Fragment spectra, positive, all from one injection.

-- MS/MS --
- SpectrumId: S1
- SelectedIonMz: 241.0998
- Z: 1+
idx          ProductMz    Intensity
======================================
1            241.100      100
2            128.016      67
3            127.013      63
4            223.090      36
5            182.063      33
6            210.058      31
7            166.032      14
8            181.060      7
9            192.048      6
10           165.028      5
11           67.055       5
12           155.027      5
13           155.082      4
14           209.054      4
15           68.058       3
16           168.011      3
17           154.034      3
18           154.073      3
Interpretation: Likely iron adduct ion: FeC10H21N2O+. Retention 135 s.

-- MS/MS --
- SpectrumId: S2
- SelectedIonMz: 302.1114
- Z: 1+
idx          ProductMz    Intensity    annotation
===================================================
1            123.053      100          C4H8N2NaO+
2            302.112      85           C13H17N3NaO4+ precursor
3            81.071       42           C6H9+
4            180.075      39           C6H11N3NaO2+
5            99.081       36           C6H11O+
6            137.069      17           C5H10N2NaO+
7            85.029       15           C4H5O2+
8            159.092      8            C10H11N2+
9            181.083      6
10           60.082       6            C3H10N+
11           70.066       6            C4H8N+
12           285.124      6
13           84.045       4            C4H6NO+
14           86.097       4            C5H12N+
Interpretation: Best ion formula, uncertain: C13H17N3NaO4+. The call may need more than this one scan. Retention 135 s.
Possible structures for C13H17N3O4 [M+Na]+ (probability): Phe-Asn, NC(=O)CC(NC(=O)C(N)Cc1ccccc1)C(=O)O: 0.30 | none of these: 0.70

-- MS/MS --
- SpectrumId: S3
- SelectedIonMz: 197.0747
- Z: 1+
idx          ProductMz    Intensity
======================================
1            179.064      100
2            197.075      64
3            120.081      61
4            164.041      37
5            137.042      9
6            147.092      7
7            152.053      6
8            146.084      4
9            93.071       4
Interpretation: Neutral losses: H2O to 179.064. Tentative formulas, best first: C9H13N2OS+, score 0.79. The first would be C9H12N2OS as [M+H]+. Assuming C9H13N2OS+: peaks explained: 179.064 C9H11N2S+, 152.053 C8H10NS+, 147.092 C9H11N2+, 137.042 C8H9S+, 120.081 C8H10N+, 93.071 C7H9+. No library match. Retention 136 s.

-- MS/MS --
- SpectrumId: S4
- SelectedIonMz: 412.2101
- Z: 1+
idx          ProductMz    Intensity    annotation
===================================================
1            184.074      100          C5H15NO4P+
2            86.097       35           C5H12N+
3            104.108      33           C5H14NO+
4            412.210      21           C17H35NO8P+ precursor
5            125.000      21           C2H6O4P+
6            60.082       8            C3H10N+
7            70.066       5            C4H8N+
8            67.055       5            C5H7+
9            109.102      4            C8H13+
Interpretation: Tentatively the lipid LPC 9:1;O (C17H34NO8P, [M+H]+). Retention 136 s.

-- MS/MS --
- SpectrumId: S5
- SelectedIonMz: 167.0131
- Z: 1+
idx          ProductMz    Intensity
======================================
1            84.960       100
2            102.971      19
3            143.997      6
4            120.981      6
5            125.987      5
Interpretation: Likely inorganic or metal-containing ion. Retention 137 s.

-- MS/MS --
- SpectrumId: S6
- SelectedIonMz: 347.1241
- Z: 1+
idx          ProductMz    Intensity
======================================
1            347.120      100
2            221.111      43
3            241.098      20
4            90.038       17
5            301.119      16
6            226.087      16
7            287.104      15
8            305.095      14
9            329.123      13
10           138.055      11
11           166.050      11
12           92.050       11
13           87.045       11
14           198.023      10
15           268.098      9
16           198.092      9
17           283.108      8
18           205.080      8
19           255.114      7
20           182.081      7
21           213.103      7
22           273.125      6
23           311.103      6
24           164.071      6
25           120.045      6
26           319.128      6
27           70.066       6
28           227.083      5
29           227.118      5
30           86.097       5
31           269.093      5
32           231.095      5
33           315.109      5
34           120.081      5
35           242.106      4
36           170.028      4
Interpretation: Neutral losses: C2H4O2 to 287.104, C2H2O3 to 273.125. Small ions: 138.055 C7H8NO2+, 120.081 C8H10N+, 92.050 C6H6N+, 87.045 C4H7O2+, 86.097 C5H12N+, 70.066 C4H8N+. Formula: undetermined. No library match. Retention 137 s.

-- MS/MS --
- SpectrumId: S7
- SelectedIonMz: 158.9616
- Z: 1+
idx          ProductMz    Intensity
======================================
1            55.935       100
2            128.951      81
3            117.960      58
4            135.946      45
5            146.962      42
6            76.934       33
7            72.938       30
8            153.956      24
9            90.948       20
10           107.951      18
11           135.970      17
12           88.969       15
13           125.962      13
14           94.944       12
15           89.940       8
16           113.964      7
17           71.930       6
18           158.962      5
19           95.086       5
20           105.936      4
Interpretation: Likely inorganic or metal-containing ion. Retention 137 s.

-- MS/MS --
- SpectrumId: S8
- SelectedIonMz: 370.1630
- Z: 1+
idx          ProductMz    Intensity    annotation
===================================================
1            229.144      100          C12H21O4+
2            352.153      52           C14H27NO7P+ (H2O lost)
3            109.102      45           C8H13+
4            67.055       37           C5H7+
5            309.110      31
6            62.061       26           C2H8NO+
7            334.142      21
8            173.118      12           C9H17O3+
9            81.071       9            C6H9+
10           198.149      8            C11H20NO2+
11           155.011      8            C3H8O5P+
12           180.139      8            C11H18NO+
13           95.086       7            C7H11+
14           70.066       6            C4H8N+
15           155.107      6            C9H15O2+
16           370.164      6            C14H29NO8P+ precursor
17           57.034       6            C3H5O+
18           98.985       5            H4O4P+
19           83.086       4            C6H11+
20           119.086      4            C9H11+
Interpretation: Tentatively the lipid LPE 9:1;O (C14H28NO8P, [M+H]+). Retention 138 s.

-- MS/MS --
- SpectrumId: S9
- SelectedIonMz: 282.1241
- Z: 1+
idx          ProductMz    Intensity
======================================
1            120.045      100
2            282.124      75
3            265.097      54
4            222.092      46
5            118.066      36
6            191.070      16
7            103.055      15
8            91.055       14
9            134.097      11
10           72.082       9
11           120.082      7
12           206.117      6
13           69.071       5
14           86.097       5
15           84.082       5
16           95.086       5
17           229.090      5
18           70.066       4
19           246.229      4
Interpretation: Small ions: 134.097 C9H12N+, 120.082 C8H10N+, 118.066 C8H8N+, 103.055 C8H7+, 91.055 C7H7+, 72.082 C4H10N+, 69.071 C5H9+. Formula: undetermined. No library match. Retention 138 s.

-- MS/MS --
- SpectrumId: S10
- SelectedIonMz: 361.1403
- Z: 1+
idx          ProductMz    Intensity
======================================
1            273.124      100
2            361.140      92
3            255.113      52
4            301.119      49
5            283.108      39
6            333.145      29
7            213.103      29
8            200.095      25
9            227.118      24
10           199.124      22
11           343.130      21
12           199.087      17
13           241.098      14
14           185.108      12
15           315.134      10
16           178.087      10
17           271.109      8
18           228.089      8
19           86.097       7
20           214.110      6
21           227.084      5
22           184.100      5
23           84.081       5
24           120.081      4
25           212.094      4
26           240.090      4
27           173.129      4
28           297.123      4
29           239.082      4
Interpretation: Ion C18H21N2O6+, likely [M+H]+ of C18H20N2O6; structure open. Retention 138 s.

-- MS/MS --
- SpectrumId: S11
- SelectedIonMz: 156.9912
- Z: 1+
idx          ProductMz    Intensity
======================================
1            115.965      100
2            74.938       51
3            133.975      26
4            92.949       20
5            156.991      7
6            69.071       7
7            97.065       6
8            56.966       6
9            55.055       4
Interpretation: Likely inorganic or metal-containing ion. Retention 139 s.

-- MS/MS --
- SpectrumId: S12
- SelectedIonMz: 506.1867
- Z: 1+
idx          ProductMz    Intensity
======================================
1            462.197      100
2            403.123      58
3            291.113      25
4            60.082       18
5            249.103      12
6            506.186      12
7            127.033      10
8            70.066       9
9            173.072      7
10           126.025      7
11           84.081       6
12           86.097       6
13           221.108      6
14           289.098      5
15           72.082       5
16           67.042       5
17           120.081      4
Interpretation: Small ions: 86.097 C5H12N+, 84.081 C5H10N+, 70.066 C4H8N+, 60.082 C3H10N+. Formula: undetermined. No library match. Retention 139 s.

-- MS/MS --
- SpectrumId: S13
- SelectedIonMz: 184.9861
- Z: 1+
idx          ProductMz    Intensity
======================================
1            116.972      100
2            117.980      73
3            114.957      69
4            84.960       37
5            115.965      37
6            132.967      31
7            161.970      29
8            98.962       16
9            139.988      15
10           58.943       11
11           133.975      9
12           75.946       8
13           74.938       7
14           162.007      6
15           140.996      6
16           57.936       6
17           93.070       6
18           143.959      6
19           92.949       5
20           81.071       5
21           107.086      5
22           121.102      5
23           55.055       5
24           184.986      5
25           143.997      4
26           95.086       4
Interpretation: Likely inorganic or metal-containing ion. Retention 140 s.

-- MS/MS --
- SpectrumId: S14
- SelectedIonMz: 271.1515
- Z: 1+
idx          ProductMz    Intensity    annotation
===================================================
1            165.089      100          C6H9N6+
2            153.066      46           C7H9N2O2+
3            195.100      38           C7H11N6O+ (C3H8O2 lost)
4            271.152      28           C10H19N6O3+ precursor
5            111.045      12           C6H7O2+
6            69.046       6            C3H5N2+
7            91.055       6
Interpretation: Best ion formula, uncertain: C10H19N6O3+. The call may need more than this one scan. Retention 141 s.

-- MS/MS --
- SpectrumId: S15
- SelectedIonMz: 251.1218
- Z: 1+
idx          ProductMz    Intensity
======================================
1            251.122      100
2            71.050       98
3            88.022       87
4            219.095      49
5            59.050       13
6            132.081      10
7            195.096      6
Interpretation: Tentative formulas, best first: C13H19N2OS+, score 0.62. The first would be C13H18N2OS as [M+H]+. Assuming C13H19N2OS+: main product ions: 219.095 C12H15N2S+, 195.096 C10H15N2S+, 132.081 C9H10N+, 88.022 C3H6NS+, 71.050 C4H7O+, 59.050 C3H7O+. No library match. Retention 142 s.

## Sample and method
Organism or sample type: Mus musculus
Instrument: Q Exactive Plus
Study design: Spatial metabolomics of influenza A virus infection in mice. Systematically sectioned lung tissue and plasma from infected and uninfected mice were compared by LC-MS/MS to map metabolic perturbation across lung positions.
Material: lung tissue
Latitude and longitude as deposited: 35.19 N, 97.44 W
Extract: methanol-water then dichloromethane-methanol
Health: influenza
Treatment: influenza A virus infection
Method: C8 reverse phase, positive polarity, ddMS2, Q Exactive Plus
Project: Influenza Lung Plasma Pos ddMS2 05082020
